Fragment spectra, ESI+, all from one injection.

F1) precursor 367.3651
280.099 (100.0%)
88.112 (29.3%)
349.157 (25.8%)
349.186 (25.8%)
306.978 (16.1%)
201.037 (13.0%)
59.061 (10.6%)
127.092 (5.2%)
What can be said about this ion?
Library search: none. Formula: undetermined. By mass alone: 88.112 C5H14N+, 59.061 C2H7N2+. Retention time: 85 s.

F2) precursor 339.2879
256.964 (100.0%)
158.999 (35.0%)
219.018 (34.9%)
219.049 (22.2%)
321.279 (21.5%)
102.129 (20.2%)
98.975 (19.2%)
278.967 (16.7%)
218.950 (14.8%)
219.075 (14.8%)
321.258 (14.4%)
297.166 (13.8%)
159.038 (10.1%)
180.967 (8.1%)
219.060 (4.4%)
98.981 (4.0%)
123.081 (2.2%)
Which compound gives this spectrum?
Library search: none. Formula: undetermined. Losses from the precursor: H2O to 321.279. By mass alone: 102.129 C6H16N+. Retention time: 82 s.

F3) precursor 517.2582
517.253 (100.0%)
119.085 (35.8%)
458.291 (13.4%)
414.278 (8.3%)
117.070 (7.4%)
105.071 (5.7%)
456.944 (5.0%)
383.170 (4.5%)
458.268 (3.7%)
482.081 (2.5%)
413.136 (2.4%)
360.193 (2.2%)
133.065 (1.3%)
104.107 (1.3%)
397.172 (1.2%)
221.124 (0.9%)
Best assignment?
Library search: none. Formula: undetermined. By mass alone: 119.085 C9H11+, 117.070 C9H9+. Retention time: 114 s.

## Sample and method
Sample origin: Homo sapiens
Material: subcutaneous adipose tissue
Treatment: one hour after acute exercise
Method: QTOF positive mode
Data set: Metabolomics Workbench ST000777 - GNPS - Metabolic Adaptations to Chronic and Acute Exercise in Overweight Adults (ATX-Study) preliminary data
